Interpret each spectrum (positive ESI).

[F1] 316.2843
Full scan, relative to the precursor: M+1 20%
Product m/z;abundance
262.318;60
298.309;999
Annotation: Tentative composition C18H38NO3+. Much of the strong signal is not assigned to this ion. It comes off at 3875 s. Energy setting: 35.

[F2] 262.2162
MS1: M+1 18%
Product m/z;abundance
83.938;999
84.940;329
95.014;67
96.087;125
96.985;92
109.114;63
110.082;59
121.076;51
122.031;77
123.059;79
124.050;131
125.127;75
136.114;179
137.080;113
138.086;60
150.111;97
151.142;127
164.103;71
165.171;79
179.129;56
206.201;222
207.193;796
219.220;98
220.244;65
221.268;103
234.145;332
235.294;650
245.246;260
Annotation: Tentative composition C17H28NO+. Another ion of the same compound would help confirm this. Much of the strong signal is not assigned to this ion. It comes off at 3746 s. Energy setting: 35.

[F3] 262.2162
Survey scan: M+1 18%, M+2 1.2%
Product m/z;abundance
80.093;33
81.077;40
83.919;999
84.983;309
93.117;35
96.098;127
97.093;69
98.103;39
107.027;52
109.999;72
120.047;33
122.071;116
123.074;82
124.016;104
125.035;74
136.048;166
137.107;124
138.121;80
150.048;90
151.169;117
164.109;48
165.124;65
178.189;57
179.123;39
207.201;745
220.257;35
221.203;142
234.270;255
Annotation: Tentative composition C17H28NO+. Another ion of the same compound would help confirm this. Much of the strong signal is not assigned to this ion. It comes off at 3750 s. Energy setting: 35.

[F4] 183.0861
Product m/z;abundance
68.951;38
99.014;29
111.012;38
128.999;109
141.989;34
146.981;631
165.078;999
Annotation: Tentative composition C6H15O6+. It comes off at 3534 s. Energy setting: 35.

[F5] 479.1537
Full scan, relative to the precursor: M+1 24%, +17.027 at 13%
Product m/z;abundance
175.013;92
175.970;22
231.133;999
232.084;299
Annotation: Tentative composition C23H27O11+. This scan alone may not settle the call. Much of the strong signal is not assigned to this ion. It comes off at 3376 s. Energy setting: 35.

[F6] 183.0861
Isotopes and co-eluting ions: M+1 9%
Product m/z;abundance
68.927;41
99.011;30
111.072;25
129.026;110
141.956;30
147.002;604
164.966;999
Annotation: Tentative composition C6H15O6+. Much of the strong signal is not assigned to this ion. It comes off at 3443 s. Energy setting: 35.

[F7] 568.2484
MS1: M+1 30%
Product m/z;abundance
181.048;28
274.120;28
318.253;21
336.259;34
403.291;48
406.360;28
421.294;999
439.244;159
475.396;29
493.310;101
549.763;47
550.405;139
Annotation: Formula candidates: C22H44NNaO12P+, score 0.27. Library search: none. It comes off at 3808 s. Energy setting: 35.

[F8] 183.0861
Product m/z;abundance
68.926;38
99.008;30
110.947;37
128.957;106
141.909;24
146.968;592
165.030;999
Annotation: Tentative composition C6H15O6+. This scan alone may not settle the call. Much of the strong signal is not assigned to this ion. It comes off at 3756 s. Energy setting: 35.

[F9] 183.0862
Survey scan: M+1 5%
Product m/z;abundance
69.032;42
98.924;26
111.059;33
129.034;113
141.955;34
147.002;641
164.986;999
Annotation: Tentative composition C6H15O6+. Much of the strong signal is not assigned to this ion. It comes off at 3853 s. Energy setting: 35.

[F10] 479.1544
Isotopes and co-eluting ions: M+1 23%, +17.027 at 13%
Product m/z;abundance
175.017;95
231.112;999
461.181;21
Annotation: Tentative composition C23H27O11+. This scan alone may not settle the call. Much of the strong signal is not assigned to this ion. It comes off at 3381 s. Energy setting: 35.

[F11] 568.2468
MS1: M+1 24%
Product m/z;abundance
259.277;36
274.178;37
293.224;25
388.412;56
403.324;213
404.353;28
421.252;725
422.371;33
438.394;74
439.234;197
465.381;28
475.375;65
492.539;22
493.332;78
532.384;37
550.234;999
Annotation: Formula candidates: C31H39NO7P+, score 0.34. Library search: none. It comes off at 3578 s. Energy setting: 35.

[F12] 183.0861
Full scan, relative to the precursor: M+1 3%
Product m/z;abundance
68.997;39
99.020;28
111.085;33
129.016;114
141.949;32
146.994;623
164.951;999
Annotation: Tentative composition C6H15O6+. Much of the strong signal is not assigned to this ion. It comes off at 3530 s. Energy setting: 35.

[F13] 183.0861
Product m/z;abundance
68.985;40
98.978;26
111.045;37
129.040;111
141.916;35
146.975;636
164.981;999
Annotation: Tentative composition C6H15O6+. This scan alone may not settle the call. Much of the strong signal is not assigned to this ion. It comes off at 3578 s. Energy setting: 35.

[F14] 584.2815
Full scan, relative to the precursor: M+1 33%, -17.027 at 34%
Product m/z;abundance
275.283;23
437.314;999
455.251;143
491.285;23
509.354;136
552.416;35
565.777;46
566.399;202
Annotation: Formula candidates: C30H43NNaO9+, score 0.16. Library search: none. It comes off at 3814 s. Energy setting: 35.

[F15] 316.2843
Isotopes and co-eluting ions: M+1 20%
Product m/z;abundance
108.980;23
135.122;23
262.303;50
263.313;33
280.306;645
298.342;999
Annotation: Tentative composition C18H38NO3+. Much of the strong signal is not assigned to this ion. It comes off at 3868 s. Energy setting: 35.

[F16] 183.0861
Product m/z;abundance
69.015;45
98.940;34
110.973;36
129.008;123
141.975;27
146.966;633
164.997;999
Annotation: Tentative composition C6H15O6+. This scan alone may not settle the call. Much of the strong signal is not assigned to this ion. It comes off at 3751 s. Energy setting: 35.

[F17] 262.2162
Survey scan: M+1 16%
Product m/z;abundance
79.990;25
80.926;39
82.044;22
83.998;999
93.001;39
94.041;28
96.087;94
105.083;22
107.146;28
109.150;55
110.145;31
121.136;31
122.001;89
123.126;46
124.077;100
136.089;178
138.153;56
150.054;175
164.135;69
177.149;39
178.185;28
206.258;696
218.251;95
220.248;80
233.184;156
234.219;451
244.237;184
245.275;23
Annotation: Tentative composition C17H28NO+. Another ion of the same compound would help confirm this. Much of the strong signal is not assigned to this ion. It comes off at 3767 s. Energy setting: 35.

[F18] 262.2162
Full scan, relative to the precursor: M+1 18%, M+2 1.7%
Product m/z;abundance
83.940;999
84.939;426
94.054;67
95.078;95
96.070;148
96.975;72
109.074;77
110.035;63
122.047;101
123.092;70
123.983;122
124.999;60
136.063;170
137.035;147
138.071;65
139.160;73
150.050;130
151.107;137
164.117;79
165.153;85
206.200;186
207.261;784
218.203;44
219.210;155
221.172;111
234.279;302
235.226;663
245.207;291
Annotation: Tentative composition C17H28NO+. Another ion of the same compound would help confirm this. Much of the strong signal is not assigned to this ion. It comes off at 3755 s. Energy setting: 35.

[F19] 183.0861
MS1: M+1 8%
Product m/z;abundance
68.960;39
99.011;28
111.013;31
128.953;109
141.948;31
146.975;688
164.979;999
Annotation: Tentative composition C6H15O6+. This scan alone may not settle the call. Much of the strong signal is not assigned to this ion. It comes off at 3582 s. Energy setting: 35.

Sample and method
Listed for the study as a whole: Petroselinum crispum, blank sample
Mass spectrometer: LTQ-FT (Thermo Fisher Scientific)
Sample metadata: organism: Petroselinum crispum; cultivar: Paramount; treatment: cultivation shelf grown, 34S labeled; tissue: root
Title: LC-MS analysis of parsley
